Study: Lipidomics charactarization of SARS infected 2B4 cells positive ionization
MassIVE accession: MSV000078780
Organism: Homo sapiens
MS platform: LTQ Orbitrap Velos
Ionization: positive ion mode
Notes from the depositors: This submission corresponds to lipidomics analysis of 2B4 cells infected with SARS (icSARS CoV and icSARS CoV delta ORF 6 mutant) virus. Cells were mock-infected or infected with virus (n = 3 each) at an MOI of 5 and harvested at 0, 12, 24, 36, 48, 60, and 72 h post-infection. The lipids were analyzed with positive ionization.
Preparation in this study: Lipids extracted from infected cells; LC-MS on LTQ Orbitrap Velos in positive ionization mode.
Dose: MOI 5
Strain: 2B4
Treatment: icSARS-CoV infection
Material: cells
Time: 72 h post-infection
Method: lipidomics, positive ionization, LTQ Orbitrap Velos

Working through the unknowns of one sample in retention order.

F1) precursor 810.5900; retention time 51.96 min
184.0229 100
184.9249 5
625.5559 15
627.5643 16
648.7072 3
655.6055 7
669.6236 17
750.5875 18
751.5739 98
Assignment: Ion formula probably C46H83NO8P+. The selected precursor is its M+2 isotope peak.

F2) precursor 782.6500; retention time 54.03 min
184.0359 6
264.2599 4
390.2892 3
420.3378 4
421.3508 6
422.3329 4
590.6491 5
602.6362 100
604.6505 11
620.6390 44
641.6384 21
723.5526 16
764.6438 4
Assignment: Ion formula probably C46H88NO8+. A better scan would help confirm this.
Assigned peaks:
  421.3508: C23H49O6+

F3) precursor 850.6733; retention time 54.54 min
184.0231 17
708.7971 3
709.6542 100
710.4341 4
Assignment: Likely the lipid HexCer 42:1;O3 (C48H93NO9, [M+Na]+). This ion alone may not settle the call.
Assigned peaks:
  184.0231: C7H6NO5+

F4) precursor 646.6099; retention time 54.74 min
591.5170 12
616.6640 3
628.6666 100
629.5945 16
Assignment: Ion formula probably C42H80NO3+. A better scan would help confirm this. Much of the strong signal is not assigned to this ion.

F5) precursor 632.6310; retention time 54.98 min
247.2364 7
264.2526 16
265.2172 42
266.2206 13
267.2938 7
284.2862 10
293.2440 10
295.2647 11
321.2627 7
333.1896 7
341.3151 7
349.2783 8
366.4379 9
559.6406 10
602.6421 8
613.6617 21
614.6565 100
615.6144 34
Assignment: Composition C42H82NO2+; not identified further. A better scan would help confirm this.

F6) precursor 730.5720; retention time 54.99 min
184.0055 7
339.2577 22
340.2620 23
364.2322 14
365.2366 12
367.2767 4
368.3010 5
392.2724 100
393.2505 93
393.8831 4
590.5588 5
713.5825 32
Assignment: Ion formula probably C41H81NO7P+. A better scan would help confirm this.

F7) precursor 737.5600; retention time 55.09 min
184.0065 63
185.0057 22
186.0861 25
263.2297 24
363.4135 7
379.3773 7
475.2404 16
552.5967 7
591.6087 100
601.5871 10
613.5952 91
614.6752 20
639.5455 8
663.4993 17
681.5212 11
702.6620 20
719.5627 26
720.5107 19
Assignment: Ion formula probably C42H78N2O6P+. A better scan would help confirm this. Much of the strong signal is not assigned to this ion.

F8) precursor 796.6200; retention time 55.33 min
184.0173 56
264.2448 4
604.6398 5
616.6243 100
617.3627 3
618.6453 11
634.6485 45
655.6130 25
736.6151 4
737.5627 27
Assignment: Ion formula probably C46H87NO7P+.

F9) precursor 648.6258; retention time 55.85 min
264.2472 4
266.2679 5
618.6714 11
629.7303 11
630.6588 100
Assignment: Composition C42H82NO3+; not identified further. A better scan would help confirm this. Much of the strong signal is not assigned to this ion.

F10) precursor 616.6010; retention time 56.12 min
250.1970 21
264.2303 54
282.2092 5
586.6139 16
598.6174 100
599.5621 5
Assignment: Composition C41H78NO2+; not identified further. A better scan would help confirm this. Much of the strong signal is not assigned to this ion.

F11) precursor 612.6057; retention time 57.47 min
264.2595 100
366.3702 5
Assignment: Ion formula probably C42H78NO+. This ion alone may not settle the call. Much of the strong signal is not assigned to this ion.

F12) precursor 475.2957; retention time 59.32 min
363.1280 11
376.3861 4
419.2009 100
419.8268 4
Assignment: Composition C28H44O4P+; not identified further. A better scan would help confirm this. Much of the strong signal is not assigned to this ion.

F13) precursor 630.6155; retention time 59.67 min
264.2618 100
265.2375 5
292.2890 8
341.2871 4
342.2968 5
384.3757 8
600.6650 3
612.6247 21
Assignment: Ion formula probably C42H80NO2+. Much of the strong signal is not assigned to this ion.

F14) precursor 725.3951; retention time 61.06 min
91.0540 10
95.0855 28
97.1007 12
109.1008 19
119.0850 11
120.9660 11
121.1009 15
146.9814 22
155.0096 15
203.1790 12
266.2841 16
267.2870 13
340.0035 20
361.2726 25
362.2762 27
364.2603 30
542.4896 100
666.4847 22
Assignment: Low-mass fragments fit 121.1009 C9H13+, 119.0850 C9H11+, 109.1008 C8H13+, 97.1007 C7H13+, 95.0855 C7H11+, 91.0540 C7H7+.

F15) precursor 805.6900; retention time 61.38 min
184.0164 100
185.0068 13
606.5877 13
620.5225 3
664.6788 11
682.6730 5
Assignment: A weak lead: PE O-41:0, C46H94NO7P, [M+H]+. The selected precursor is its M+1 isotope peak.

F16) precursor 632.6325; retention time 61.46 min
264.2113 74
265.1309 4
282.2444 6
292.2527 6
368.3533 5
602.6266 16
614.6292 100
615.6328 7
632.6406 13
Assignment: Ion formula probably C42H82NO2+.

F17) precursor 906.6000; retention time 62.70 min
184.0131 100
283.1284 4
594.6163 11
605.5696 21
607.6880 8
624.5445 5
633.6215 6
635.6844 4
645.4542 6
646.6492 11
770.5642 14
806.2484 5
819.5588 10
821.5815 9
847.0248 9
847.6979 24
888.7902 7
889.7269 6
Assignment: Ion formula probably C47H87NO13P+. The selected precursor is its M+2 isotope peak.

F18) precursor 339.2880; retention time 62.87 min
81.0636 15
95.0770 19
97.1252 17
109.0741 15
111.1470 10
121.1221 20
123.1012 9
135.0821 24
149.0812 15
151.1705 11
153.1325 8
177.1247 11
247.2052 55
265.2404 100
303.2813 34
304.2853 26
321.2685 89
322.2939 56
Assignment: Ion formula probably C21H39O3+. A better scan would help confirm this. Much of the strong signal is not assigned to this ion.

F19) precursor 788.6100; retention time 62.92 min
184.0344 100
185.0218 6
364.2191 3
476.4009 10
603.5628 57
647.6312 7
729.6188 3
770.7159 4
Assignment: Ion formula probably C44H87NO8P+. A better scan would help confirm this.

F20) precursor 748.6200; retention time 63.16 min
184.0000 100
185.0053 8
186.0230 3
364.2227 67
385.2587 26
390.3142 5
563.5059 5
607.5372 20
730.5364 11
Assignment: A weak lead: PC O-34:0, C42H86NO7P, [M+H]+. A better scan would help confirm this.
Assigned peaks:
  184.0000: C3H7NO6P+
  364.2227: C17H35NO5P+

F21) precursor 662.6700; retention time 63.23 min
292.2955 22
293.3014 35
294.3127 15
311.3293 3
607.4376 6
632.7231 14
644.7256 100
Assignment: Ion formula probably C44H86NO2+. The selected precursor is its M+2 isotope peak.

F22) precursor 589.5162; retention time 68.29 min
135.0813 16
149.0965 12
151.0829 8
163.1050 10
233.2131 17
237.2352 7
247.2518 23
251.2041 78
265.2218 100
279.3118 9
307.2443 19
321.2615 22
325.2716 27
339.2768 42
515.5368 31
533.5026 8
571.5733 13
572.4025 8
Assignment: Ion formula probably C38H69O4+. A better scan would help confirm this. Much of the strong signal is not assigned to this ion.

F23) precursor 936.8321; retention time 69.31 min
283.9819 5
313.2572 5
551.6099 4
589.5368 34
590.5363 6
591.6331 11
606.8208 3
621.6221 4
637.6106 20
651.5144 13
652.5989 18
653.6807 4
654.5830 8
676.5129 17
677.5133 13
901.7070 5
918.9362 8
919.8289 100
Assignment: Ion formula probably C61H110NO5+. This ion alone may not settle the call.
Assigned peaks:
  637.6106: C41H81O4+
  654.5830: C43H76NO3+
  919.8289: C61H109NO4+•

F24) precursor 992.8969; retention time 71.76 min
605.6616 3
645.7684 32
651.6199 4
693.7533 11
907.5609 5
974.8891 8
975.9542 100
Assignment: Ion formula probably C65H118NO5+. Much of the strong signal is not assigned to this ion.

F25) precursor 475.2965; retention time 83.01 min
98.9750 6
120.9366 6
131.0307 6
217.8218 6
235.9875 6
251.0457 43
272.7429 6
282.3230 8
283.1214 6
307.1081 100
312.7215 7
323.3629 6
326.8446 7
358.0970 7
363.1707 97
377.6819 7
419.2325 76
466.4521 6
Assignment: Ion formula probably C28H44O4P+. This spectrum alone may not be enough to confirm it.
Assigned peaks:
  251.0457: C12H12O4P+
  307.1081: C16H20O4P+
  363.1707: C20H28O4P+
  419.2325: C24H36O4P+ (C4H8 lost)
Candidates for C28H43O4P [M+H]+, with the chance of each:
  bis(2,4-ditert-butylphenyl) hydrogen phosphate, CC(C)(C)c1ccc(OP(=O)(O)Oc2ccc(C(C)(C)C)cc2C(C)(C)C)c(C(C)(C)C)c1 0.19
  bis(3,5-ditert-butyl-4-hydroxyphenyl)phosphinic acid, CC(C)(C)c1cc(P(=O)(O)c2cc(C(C)(C)C)c(O)c(C(C)(C)C)c2)cc(C(C)(C)C)c1O 0.03
  CC(C)(C)c1cc(-c2cc(C(C)(C)C)cc(C(C)(C)C)c2OP(O)O)c(O)c(C(C)(C)C)c1 0.03
  bis(3,5-ditert-butylphenyl) hydrogen phosphate, CC(C)(C)c1cc(OP(=O)(O)Oc2cc(C(C)(C)C)cc(C(C)(C)C)c2)cc(C(C)(C)C)c1 0.03
  not listed 0.72

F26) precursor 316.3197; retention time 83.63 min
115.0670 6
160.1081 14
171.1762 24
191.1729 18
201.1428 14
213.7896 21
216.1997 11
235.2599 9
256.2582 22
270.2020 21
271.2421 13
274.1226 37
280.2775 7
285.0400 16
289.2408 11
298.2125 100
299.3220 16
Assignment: Ion formula probably C19H42NO2+. A better scan would help confirm this.
